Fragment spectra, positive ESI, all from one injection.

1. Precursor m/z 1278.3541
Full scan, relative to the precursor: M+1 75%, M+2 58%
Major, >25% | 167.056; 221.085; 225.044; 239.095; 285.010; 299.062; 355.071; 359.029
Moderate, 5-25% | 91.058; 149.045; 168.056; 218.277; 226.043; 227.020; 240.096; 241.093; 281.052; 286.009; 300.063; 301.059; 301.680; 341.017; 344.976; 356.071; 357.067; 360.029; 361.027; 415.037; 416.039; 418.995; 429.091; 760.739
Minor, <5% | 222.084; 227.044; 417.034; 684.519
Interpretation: By mass alone: 168.056 C10H6N3+, 149.045 C5H9O5+. No confident formula. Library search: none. tR 5.6 min.

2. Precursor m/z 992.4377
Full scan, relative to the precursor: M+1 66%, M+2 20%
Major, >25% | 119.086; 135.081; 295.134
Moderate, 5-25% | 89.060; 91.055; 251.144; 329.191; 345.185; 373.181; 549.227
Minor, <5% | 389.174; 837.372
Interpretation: By mass alone: 135.081 C9H11O+, 119.086 C9H11+, 91.055 C7H7+, 89.060 C4H9O2+. Often a marker: 91.055 (benzyl or tropylium); isomers are possible. No confident formula. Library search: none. tR 5.7 min.

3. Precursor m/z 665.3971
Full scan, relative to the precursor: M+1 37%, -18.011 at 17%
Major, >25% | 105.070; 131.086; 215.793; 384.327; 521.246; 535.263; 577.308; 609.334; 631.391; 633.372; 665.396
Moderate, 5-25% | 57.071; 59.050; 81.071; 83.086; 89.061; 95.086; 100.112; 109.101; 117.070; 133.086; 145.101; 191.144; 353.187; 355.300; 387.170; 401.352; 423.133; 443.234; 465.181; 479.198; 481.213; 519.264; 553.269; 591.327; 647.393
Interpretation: Losses from the precursor: CH4O to 633.372. By mass alone: 145.101 C11H13+, 133.086 C6H13O3+, 131.086 C10H11+, 117.070 C9H9+, 109.101 C8H13+, 105.070 C8H9+, 100.112 C6H14N+, 95.086 C7H11+, 89.061 C4H9O2+, 83.086 C6H11+, 81.071 C6H9+, 59.050 C3H7O+, 57.071 C4H9+. No confident formula. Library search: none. tR 5.6 min.

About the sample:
Organism or sample type: Danio rerio
MS platform: Thermo Q Exactive HF-X Orbitrap
Study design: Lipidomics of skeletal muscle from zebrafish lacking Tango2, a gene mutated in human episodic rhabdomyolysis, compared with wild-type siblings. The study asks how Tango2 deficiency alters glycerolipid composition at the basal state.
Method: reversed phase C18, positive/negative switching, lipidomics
Material: muscle
Time: 4 weeks
Genotype: wild type
Sample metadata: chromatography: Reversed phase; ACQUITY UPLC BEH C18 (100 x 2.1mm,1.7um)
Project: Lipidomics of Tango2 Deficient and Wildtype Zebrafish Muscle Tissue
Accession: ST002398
